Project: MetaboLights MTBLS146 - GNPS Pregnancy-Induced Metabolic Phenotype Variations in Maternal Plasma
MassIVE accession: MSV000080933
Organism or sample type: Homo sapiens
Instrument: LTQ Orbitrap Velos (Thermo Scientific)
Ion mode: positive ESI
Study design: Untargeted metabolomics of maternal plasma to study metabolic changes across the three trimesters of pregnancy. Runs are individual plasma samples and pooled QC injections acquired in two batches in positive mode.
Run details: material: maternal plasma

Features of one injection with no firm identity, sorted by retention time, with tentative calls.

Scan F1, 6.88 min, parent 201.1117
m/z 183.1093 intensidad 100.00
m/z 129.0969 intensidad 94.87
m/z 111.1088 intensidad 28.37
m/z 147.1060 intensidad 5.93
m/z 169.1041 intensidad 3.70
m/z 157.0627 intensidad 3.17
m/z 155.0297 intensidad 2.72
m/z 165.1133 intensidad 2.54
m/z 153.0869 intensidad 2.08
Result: Ion formula probably C10H17O4+. This scan alone may not settle the call. Some main peaks are unassigned, so the spectrum may be mixed.

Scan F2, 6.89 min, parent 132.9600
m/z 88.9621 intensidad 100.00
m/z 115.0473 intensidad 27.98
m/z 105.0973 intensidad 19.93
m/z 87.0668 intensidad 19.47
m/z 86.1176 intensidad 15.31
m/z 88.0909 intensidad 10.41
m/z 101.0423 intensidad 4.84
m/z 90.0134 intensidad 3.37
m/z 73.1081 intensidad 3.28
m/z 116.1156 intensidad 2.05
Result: Reads as inorganic or metal-containing ion. This scan alone may not settle the call. Confidence 0.78.

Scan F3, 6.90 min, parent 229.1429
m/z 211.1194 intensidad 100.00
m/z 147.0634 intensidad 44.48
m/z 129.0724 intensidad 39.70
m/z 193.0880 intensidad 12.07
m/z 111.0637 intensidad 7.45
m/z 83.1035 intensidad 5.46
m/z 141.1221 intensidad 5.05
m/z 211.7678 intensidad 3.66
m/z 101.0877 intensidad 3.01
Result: Ion formula probably C12H21O4+. This scan alone may not settle the call. Some main peaks are unassigned, so the spectrum may be mixed.

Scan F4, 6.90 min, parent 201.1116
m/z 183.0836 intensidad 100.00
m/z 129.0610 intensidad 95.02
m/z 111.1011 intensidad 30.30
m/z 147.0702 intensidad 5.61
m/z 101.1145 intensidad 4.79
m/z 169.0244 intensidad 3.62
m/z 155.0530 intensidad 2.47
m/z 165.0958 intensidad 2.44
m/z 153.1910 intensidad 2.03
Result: Ion formula probably C10H17O4+. This scan alone may not settle the call. Some main peaks are unassigned, so the spectrum may be mixed.

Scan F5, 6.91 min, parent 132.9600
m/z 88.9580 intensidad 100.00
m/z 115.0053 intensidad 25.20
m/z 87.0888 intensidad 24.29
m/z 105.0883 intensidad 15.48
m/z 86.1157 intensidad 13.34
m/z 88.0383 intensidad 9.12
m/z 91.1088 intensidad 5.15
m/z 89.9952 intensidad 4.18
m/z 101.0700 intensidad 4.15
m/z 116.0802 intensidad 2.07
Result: Reads as inorganic or metal-containing ion. This scan alone may not settle the call. Confidence 0.78.

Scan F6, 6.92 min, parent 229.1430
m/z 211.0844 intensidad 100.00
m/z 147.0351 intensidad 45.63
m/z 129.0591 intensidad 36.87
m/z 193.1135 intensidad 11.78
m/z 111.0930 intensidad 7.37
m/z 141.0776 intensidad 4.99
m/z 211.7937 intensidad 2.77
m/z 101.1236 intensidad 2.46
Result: Ion formula probably C12H21O4+. This scan alone may not settle the call. Some main peaks are unassigned, so the spectrum may be mixed.

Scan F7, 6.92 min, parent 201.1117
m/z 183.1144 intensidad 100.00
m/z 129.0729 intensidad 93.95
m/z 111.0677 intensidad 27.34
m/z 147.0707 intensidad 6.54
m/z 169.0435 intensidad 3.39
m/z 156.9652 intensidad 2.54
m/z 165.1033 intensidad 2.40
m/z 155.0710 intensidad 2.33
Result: Ion formula probably C10H17O4+. This scan alone may not settle the call. Some main peaks are unassigned, so the spectrum may be mixed.

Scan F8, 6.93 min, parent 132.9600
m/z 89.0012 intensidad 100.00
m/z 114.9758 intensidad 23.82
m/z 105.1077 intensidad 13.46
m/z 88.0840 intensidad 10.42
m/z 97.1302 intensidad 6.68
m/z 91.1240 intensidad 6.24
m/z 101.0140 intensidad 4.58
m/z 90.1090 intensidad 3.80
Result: Reads as inorganic or metal-containing ion. This scan alone may not settle the call. Confidence 0.78.

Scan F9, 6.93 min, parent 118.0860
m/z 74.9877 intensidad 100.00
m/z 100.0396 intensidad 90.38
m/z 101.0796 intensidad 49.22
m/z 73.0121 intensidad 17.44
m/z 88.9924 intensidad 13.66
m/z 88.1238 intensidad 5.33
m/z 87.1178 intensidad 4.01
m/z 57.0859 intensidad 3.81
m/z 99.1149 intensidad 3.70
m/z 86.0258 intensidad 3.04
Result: Ion formula probably C5H12NO2+. Some main peaks are unassigned, so the spectrum may be mixed.

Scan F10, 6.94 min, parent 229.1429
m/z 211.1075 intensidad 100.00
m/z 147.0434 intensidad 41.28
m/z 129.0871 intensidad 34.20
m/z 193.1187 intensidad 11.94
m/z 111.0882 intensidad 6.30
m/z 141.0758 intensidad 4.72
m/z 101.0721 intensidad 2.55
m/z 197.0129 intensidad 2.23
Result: Ion formula probably C12H21O4+. This scan alone may not settle the call. Some main peaks are unassigned, so the spectrum may be mixed.

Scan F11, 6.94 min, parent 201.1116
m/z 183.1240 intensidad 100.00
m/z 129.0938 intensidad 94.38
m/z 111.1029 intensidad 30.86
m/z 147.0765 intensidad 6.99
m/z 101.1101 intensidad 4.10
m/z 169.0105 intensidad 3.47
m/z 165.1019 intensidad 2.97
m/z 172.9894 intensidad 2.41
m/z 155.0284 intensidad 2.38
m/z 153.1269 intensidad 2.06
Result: Ion formula probably C10H17O4+. This scan alone may not settle the call. Some main peaks are unassigned, so the spectrum may be mixed.

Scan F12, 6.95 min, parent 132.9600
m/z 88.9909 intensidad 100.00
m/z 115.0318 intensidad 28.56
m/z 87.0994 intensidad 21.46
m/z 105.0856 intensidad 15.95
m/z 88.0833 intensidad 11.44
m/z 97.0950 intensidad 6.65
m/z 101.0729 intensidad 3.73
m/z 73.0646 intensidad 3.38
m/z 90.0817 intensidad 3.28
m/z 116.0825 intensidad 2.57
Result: Reads as inorganic or metal-containing ion. This scan alone may not settle the call. Confidence 0.78.

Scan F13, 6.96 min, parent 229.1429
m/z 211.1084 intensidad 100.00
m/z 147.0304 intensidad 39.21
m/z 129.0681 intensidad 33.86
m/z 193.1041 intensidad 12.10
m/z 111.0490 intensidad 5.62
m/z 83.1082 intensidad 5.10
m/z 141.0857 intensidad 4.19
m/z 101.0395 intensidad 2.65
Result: Ion formula probably C12H21O4+. This scan alone may not settle the call. Some main peaks are unassigned, so the spectrum may be mixed.

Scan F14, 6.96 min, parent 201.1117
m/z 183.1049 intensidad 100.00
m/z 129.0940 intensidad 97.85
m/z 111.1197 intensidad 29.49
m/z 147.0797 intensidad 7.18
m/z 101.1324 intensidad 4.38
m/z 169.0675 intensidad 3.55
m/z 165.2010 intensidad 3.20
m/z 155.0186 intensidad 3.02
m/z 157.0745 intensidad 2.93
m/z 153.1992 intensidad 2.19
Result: Ion formula probably C10H17O4+. This scan alone may not settle the call. Some main peaks are unassigned, so the spectrum may be mixed.

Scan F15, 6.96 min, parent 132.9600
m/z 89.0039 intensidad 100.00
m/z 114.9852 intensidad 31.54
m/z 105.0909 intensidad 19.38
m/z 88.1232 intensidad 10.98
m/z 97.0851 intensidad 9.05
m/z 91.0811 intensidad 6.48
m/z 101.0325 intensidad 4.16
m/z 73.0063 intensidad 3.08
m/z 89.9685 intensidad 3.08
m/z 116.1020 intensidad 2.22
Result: Reads as inorganic or metal-containing ion. This scan alone may not settle the call. Confidence 0.78.

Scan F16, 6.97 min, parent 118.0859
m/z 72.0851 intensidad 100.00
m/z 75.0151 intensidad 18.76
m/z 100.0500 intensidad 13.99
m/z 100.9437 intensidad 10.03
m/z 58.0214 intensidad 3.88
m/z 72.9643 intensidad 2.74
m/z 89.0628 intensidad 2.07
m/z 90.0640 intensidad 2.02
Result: Ion formula probably C5H12NO2+. Some main peaks are unassigned, so the spectrum may be mixed.

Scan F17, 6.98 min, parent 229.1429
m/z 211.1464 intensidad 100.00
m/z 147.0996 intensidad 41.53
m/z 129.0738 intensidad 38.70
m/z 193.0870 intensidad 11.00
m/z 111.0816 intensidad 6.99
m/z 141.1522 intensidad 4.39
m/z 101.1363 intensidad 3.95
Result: Composition C12H21O4+; not identified further. This scan alone may not settle the call. Some main peaks are unassigned, so the spectrum may be mixed.

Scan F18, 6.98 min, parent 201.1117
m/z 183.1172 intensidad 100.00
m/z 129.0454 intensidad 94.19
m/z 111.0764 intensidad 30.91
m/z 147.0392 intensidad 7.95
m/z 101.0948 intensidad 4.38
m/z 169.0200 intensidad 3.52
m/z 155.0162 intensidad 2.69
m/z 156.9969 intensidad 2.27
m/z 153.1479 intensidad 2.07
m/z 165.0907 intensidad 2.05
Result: Ion formula probably C10H17O4+. This scan alone may not settle the call. Some main peaks are unassigned, so the spectrum may be mixed.

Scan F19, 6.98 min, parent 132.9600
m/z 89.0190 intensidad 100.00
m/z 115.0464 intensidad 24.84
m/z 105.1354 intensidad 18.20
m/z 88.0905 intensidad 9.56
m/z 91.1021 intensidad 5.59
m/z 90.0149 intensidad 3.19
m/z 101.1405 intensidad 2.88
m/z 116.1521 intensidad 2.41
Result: Reads as inorganic or metal-containing ion. This scan alone may not settle the call. Confidence 0.78.

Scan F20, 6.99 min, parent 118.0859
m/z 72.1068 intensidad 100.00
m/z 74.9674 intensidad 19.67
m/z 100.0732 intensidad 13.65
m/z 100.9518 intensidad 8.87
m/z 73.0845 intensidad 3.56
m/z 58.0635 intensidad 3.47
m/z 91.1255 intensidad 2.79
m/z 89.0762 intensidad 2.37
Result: Composition C5H12NO2+; not identified further. Some main peaks are unassigned, so the spectrum may be mixed.

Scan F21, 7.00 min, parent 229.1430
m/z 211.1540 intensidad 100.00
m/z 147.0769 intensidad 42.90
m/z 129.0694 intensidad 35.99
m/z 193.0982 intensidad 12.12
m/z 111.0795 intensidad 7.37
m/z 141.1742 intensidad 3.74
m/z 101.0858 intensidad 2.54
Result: Ion formula probably C12H21O4+. This scan alone may not settle the call. Some main peaks are unassigned, so the spectrum may be mixed.

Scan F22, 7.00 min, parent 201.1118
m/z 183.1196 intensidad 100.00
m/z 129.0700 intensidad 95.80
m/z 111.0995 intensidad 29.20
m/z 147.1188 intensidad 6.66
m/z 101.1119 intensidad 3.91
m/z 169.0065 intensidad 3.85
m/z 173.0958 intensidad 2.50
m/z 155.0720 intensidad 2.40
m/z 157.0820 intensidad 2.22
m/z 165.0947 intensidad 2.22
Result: Ion formula probably C10H17O4+. This scan alone may not settle the call. Some main peaks are unassigned, so the spectrum may be mixed.
